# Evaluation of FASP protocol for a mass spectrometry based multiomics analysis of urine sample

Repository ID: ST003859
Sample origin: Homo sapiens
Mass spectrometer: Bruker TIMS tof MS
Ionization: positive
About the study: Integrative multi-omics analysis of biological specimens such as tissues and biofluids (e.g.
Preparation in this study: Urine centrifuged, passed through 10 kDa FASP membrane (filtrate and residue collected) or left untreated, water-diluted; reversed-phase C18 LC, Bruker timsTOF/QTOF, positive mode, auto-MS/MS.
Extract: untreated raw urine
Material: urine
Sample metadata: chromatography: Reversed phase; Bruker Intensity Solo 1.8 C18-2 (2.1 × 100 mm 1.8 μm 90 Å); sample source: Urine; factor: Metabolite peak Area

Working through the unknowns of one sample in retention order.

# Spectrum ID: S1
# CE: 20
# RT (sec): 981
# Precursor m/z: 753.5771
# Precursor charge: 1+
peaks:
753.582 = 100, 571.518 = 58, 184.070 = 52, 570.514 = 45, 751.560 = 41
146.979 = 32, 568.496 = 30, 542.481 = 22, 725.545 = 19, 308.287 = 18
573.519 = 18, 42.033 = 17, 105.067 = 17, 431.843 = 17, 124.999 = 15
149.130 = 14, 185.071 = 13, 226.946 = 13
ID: Mass differences fit C2H4 to 725.545, C6H12O6 to 573.519. Low-mass fragments fit 42.033 C2H4N+.

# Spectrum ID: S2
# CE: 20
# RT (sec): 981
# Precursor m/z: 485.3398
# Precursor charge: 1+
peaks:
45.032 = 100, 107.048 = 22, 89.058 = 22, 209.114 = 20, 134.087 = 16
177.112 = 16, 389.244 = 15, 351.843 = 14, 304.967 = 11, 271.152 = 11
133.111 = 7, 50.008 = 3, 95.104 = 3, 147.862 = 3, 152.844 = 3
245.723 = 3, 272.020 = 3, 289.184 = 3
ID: Low-mass fragments fit 89.058 C4H9O2+, 45.032 C2H5O+.

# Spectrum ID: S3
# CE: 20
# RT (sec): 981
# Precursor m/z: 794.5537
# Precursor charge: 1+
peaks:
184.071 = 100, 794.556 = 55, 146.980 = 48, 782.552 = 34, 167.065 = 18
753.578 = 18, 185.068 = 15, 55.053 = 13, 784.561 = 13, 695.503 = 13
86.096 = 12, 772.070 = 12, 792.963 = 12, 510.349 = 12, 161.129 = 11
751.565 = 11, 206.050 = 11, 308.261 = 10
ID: Low-mass fragments fit 86.096 C5H12N+, 55.053 C4H7+. The spectrum may be mixed.

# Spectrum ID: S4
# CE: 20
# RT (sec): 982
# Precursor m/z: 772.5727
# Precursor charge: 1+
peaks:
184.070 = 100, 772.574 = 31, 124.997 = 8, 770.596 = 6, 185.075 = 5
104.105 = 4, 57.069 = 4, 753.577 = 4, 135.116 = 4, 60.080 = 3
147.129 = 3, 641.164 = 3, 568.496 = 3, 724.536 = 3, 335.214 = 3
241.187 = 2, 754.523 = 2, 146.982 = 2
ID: Tentative composition C43H83NO8P+. A better scan would help confirm this. Confidence 0.74.
Annotated peaks: 772.574 precursor; 184.070 C5H15NO4P+; 104.105 C5H14NO+; 57.069 C4H9+

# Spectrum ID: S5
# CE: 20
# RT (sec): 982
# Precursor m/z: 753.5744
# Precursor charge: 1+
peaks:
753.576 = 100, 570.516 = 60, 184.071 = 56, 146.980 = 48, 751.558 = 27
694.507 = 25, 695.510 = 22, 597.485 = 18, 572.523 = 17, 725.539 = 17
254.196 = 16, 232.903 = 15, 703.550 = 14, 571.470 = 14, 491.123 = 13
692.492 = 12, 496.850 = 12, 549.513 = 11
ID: Mass differences fit C2H4 to 725.539, C3H9N to 694.507.

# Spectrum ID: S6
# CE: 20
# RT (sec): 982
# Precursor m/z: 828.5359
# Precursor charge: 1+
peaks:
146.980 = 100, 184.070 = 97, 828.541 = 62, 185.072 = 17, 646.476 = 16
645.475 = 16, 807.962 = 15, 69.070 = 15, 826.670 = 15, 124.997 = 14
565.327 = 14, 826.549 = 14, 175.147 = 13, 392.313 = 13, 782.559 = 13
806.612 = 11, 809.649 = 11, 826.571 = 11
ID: Tentative composition C44H79NO11P+. Confidence 0.58. The spectrum may be mixed.
Annotated peaks: 828.541 precursor; 565.327 C31H50O7P+; 392.313 C24H42NO3+; 184.070 C5H15NO4P+; 175.147 C13H19+; 69.070 C5H9+
Candidates for C44H78NO11P [M+H]+, with the chance of each: CCCCCC=CCC1C(=CC2OC2CCCC(=O)OC(COC(=O)CCCCCCCCCCCCCCC)COP(=O)([O-])OCC[N+](C)(C)C)C(=O)CC1O: 0.38; something else: 0.62

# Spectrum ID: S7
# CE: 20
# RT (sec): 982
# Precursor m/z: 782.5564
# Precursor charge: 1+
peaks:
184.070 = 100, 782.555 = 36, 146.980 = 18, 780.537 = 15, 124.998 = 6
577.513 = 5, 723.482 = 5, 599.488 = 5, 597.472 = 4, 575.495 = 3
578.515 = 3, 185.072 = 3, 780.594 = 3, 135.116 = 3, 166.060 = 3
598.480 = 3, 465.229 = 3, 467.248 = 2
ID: Tentative composition C44H81NO8P+. Class: Glycerophospholipids. Confidence 0.70.
Annotated peaks: 184.070 C5H15NO4P+; 124.998 C2H6O4P+

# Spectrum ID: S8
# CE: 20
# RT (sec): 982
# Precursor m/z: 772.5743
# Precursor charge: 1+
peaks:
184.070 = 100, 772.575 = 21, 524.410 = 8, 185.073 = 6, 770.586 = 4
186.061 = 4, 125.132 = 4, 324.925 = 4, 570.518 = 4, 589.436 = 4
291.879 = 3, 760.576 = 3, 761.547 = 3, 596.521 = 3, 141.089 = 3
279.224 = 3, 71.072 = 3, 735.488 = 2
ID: Tentative composition C43H83NO8P+. Class: Glycerophospholipids. Confidence 0.75.
Annotated peaks: 772.575 precursor; 184.070 C5H15NO4P+; 125.132 C9H17+

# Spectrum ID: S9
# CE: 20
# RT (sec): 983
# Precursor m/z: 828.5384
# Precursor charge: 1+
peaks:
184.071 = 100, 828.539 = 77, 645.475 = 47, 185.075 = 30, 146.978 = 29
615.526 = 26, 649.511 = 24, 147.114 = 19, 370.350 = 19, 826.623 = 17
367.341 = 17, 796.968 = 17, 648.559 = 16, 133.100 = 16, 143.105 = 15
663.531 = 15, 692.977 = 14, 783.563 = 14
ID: Likely the lipid PC 40:9 (C48H78NO8P, [M+H]+). A better scan would help confirm this. Confidence 0.79.
Annotated peaks: 184.071 C5H15NO4P+; 143.105 C8H15O2+; 133.100 C10H13+

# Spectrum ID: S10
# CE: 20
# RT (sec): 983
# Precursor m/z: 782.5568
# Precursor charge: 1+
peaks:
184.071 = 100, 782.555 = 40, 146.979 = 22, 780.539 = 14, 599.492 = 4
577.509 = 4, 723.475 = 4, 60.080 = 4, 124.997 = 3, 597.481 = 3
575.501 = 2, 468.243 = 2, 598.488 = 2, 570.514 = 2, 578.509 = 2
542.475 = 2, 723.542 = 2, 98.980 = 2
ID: Tentative composition C44H81NO8P+. Class: Glycerophospholipids. Confidence 0.70.
Annotated peaks: 184.071 C5H15NO4P+

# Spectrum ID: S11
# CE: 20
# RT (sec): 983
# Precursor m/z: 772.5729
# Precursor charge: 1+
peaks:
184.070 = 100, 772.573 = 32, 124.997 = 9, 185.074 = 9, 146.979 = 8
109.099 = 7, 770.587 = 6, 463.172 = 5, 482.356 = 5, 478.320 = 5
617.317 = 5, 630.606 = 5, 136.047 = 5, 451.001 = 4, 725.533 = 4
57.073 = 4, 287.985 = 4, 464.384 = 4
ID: Tentative composition C43H83NO8P+. Confidence 0.65.
Annotated peaks: 772.573 precursor; 482.356 C24H53NO6P+; 184.070 C5H15NO4P+

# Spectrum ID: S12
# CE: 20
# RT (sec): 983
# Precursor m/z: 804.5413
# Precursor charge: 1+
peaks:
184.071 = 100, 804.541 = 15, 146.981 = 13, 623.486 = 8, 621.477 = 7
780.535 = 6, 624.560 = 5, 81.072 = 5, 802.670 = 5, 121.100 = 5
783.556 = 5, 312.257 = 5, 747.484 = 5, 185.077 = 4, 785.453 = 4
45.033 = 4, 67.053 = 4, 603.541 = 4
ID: C46H79NO8P+; most likely C46H78NO8P as [M+H]+. No structure assigned. Class: Glycerophospholipids. Confidence 0.75.
Annotated peaks: 804.541 precursor; 747.484 C43H72O8P+ (C3H7N lost); 184.071 C5H15NO4P+; 121.100 C9H13+; 67.053 C5H7+; 45.033 C2H5O+

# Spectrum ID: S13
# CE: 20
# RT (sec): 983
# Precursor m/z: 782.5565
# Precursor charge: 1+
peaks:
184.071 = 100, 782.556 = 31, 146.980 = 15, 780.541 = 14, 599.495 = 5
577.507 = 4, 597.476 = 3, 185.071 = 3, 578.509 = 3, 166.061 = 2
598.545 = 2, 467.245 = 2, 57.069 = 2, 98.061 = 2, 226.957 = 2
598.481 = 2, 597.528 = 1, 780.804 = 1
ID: Tentative composition C44H81NO8P+. Class: Glycerophospholipids. Confidence 0.70.
Annotated peaks: 782.556 precursor; 184.071 C5H15NO4P+

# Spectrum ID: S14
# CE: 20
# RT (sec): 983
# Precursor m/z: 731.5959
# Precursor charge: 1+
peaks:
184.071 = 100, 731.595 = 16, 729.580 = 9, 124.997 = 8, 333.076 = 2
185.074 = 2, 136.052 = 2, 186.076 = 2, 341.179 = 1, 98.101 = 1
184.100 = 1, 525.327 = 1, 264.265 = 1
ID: Composition C41H84N2O6P+; not identified further. Class: Sphingolipids. A better scan would help confirm this. Confidence 0.93.
Annotated peaks: 731.595 precursor; 184.071 C5H15NO4P+; 124.997 C4HN2O3+

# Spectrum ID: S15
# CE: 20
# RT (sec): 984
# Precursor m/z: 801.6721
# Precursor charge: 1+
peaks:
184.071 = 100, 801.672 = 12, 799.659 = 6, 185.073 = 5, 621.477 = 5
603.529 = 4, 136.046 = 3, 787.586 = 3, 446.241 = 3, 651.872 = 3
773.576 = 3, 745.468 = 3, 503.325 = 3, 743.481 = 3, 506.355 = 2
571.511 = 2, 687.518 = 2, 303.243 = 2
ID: Tentatively the lipid SM 41:2;O2 (C46H91N2O6P, [M+H]+). What was isolated is the M+2 isotope of that ion. Confidence 0.66.
